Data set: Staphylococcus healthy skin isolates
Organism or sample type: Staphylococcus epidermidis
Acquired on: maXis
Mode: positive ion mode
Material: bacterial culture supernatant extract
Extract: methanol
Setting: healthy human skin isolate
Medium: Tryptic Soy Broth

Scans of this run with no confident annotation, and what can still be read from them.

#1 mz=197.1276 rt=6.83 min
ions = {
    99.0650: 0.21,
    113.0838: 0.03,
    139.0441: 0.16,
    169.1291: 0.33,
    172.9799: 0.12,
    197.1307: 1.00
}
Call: Best ion formula, uncertain: C10H17N2O2+.

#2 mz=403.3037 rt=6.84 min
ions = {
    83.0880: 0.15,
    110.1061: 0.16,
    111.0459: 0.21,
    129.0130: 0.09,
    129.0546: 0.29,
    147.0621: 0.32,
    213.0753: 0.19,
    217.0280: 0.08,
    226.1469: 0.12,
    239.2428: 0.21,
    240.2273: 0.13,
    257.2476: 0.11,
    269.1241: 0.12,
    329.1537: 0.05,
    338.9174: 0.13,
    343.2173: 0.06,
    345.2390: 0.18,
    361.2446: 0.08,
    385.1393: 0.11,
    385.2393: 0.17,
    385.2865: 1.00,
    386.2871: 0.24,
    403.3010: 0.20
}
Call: Best ion formula, uncertain: C22H43O6+. Much of the strong signal is not assigned to this ion.

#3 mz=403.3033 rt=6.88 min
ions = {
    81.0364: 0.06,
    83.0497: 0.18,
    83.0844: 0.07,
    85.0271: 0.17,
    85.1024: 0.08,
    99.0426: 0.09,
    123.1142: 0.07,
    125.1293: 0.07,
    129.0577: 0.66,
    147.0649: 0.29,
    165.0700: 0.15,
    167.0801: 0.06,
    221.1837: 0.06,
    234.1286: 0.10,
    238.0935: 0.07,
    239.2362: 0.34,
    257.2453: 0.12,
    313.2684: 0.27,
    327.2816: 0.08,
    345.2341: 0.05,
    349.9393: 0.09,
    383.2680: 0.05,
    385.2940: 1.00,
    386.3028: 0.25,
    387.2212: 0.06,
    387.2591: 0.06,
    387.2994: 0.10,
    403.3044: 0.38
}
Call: Likely formula C22H42O6 ([M+H]+, ion C22H43O6+).
Peak formulas, by exact mass: 403.3044 = C22H43O6+ (precursor) | 385.2940 = C22H41O5+ (H2O lost) | 257.2453 = C16H33O2+ | 239.2362 = C16H31O+ | 147.0649 = C6H11O4+ | 99.0426 = C5H7O2+ | 85.1024 = C6H13+ | 85.0271 = C4H5O2+ | 83.0844 = C6H11+ | 83.0497 = C5H7O+

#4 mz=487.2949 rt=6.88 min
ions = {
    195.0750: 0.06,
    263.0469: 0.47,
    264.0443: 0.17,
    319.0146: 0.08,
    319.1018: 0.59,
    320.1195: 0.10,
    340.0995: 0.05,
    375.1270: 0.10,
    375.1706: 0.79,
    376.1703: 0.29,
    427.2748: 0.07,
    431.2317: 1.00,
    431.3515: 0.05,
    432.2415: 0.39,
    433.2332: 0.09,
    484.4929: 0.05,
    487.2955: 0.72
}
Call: Tentatively CC(C)(C)c1cc2c(c(C(C)(C)C)c1)OP(=O)(O)Oc1c(cc(C(C)(C)C)cc1C(C)(C)C)C2 (C29H43O4P, [M+H]+). Class: Organic phosphoric acids and derivatives.
Peak formulas, by exact mass: 487.2955 = C29H44O4P+ (precursor) | 431.2317 = C25H36O4P+ (C4H8 lost) | 375.1706 = C21H28O4P+
Candidates for C29H43O4P [M+H]+, with the chance of each: CC(C)(C)c1cc2c(c(C(C)(C)C)c1)OP(=O)(O)Oc1c(cc(C(C)(C)C)cc1C(C)(C)C)C2, p=53% | COP1(=O)Oc2c(cc(C(C)(C)C)cc2C(C)(C)C)-c2cc(C(C)(C)C)cc(C(C)(C)C)c2O1, p=3% | CC(C)(C)c1cc(C(C)(C)C)c2cc1Cc1cc(c(C(C)(C)C)cc1C(C)(C)C)OP(=O)(O)O2, p=3% | something else, p=41%

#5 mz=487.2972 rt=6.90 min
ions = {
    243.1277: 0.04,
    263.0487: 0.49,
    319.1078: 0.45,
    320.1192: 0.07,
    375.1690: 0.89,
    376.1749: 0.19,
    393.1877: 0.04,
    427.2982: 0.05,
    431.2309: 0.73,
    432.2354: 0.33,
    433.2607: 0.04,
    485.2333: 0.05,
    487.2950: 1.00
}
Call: Tentatively CC(C)(C)c1cc2c(c(C(C)(C)C)c1)OP(=O)(O)Oc1c(cc(C(C)(C)C)cc1C(C)(C)C)C2 (C29H43O4P, [M+H]+). Class: Organic phosphoric acids and derivatives.
Peak formulas, by exact mass: 487.2950 = C29H44O4P+ (precursor) | 431.2309 = C25H36O4P+ (C4H8 lost) | 375.1690 = C21H28O4P+ | 319.1078 = C17H20O4P+
Candidates for C29H43O4P [M+H]+, with the chance of each: CC(C)(C)c1cc2c(c(C(C)(C)C)c1)OP(=O)(O)Oc1c(cc(C(C)(C)C)cc1C(C)(C)C)C2, p=55% | COP1(=O)Oc2c(cc(C(C)(C)C)cc2C(C)(C)C)-c2cc(C(C)(C)C)cc(C(C)(C)C)c2O1, p=3% | CC(C)(C)c1cc(C(C)(C)C)c2cc1Cc1cc(c(C(C)(C)C)cc1C(C)(C)C)OP(=O)(O)O2, p=3% | something else, p=39%

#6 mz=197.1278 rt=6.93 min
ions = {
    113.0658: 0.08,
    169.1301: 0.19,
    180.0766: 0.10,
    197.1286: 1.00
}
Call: Best ion formula, uncertain: C10H17N2O2+.

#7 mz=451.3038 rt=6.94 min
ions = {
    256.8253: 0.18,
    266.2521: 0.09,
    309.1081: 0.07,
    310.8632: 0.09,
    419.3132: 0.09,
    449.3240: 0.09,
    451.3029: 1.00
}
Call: Best ion formula, uncertain: C24H44NaO6+. This ion alone may not settle the call.

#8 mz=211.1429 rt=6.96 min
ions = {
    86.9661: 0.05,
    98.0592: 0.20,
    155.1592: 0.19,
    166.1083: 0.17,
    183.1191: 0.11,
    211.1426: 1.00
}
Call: Best ion formula, uncertain: C11H19N2O2+.
Peak formulas, by exact mass: 211.1426 = C11H19N2O2+ (precursor) | 98.0592 = C5H8NO+

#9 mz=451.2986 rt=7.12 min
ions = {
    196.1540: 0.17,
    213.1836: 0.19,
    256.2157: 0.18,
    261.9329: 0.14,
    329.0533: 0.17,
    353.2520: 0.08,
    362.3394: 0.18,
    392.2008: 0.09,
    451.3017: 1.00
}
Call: Best ion formula, uncertain: C24H44NaO6+. This ion alone may not settle the call.

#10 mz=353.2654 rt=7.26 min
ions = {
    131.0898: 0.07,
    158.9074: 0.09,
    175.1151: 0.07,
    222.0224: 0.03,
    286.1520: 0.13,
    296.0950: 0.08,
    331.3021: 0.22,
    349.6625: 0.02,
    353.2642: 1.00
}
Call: Composition C19H38NaO4+; not identified further. This ion alone may not settle the call.

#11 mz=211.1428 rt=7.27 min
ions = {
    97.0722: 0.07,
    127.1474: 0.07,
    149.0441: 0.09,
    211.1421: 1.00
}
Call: Best ion formula, uncertain: C11H19N2O2+. A better scan would help confirm this.

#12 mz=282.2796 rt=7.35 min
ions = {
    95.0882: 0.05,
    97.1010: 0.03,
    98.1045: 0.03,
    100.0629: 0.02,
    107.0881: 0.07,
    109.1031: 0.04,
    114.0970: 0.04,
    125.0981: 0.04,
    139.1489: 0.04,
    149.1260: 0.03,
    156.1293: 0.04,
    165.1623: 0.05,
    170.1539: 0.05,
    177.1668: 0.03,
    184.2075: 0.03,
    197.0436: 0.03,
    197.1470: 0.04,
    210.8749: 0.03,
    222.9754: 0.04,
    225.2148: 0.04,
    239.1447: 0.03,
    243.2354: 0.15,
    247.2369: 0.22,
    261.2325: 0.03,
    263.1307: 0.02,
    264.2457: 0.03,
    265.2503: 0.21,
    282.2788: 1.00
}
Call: Best ion formula, uncertain: C18H36NO+.

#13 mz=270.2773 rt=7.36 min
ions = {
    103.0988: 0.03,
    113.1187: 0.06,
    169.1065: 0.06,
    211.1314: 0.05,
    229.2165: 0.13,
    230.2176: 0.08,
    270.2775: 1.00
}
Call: Best ion formula, uncertain: C17H36NO+. A better scan would help confirm this.

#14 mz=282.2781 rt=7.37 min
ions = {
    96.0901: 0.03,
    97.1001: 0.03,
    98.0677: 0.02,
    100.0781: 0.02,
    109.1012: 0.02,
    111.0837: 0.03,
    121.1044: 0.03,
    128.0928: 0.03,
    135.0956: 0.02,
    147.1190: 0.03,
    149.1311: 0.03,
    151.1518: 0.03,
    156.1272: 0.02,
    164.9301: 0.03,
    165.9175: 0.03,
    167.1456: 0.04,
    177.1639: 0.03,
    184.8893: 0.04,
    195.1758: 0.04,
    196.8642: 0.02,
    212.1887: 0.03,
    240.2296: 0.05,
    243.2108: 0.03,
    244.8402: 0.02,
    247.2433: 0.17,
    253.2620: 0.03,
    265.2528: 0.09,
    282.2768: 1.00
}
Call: Composition C18H36NO+; not identified further.

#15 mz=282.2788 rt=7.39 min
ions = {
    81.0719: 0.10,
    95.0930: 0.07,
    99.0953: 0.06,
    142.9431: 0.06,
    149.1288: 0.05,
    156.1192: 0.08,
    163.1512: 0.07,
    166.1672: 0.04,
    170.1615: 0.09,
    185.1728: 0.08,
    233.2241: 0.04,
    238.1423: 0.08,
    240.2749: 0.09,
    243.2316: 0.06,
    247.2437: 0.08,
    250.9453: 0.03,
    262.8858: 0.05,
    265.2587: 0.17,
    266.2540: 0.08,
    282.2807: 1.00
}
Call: Composition C18H36NO+; not identified further. A better scan would help confirm this.

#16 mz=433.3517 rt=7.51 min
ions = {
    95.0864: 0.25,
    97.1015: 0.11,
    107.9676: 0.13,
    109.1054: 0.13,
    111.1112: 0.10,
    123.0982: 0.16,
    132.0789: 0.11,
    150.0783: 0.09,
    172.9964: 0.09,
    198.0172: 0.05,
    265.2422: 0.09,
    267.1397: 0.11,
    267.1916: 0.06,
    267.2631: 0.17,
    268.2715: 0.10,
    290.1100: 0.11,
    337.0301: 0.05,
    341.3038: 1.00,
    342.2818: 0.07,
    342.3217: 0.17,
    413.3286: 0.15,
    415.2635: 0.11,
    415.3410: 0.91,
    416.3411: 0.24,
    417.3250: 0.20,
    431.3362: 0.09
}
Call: Likely formula C24H48O6 ([M+H]+, ion C24H49O6+). Class: Glycerolipids.
Peak formulas, by exact mass: 417.3250 = C23H45O6+ (CH4 lost) | 415.3410 = C24H47O5+ (H2O lost) | 341.3038 = C21H41O3+ (C3H8O3 lost) | 97.1015 = C7H13+ | 95.0864 = C7H11+
Candidates for C24H48O6 [M+H]+, with the chance of each: 3-(2,3-Dihydroxypropoxy)-2-hydroxypropyl stearate, CCCCCCCCCCCCCCCCCC(=O)OCC(O)COCC(O)CO, p=38% | CC(C)CCCCCCCCCCCCCCC(=O)OCC(O)COCC(O)CO, p=9% | [2-(2,3-dihydroxypropoxy)-3-hydroxypropyl] octadecanoate, CCCCCCCCCCCCCCCCCC(=O)OCC(CO)OCC(O)CO, p=7% | CCCCCCCCCCCCCCCCCC(=O)OC(CO)COCC(O)CO, p=6% | CC(C)CCCCCCCCCCCCCCC(=O)OC(CO)COCC(O)CO, p=3% | something else, p=37%

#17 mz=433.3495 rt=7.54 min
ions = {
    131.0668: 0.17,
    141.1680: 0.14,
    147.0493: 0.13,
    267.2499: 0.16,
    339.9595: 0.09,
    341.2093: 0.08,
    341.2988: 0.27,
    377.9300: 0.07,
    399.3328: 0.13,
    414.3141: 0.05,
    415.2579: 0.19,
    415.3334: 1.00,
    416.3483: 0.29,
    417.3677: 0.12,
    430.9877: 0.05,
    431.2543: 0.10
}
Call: Best ion formula, uncertain: C24H49O6+. A better scan would help confirm this. Much of the strong signal is not assigned to this ion.

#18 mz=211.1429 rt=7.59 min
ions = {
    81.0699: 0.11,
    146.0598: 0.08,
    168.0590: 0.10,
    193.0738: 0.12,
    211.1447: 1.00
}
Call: Composition C11H19N2O2+; not identified further. A better scan would help confirm this.

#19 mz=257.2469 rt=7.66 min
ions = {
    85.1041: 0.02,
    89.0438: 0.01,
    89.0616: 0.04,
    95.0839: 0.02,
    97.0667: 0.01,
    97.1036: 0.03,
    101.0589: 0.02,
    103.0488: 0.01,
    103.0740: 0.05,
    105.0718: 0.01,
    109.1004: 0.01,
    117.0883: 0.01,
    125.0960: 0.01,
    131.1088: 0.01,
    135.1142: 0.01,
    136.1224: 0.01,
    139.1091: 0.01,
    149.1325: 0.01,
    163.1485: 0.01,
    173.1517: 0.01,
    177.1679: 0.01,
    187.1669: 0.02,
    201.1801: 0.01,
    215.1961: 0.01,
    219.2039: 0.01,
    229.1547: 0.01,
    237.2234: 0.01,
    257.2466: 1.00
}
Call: Likely formula C16H32O2 ([M+H]+, ion C16H33O2+).
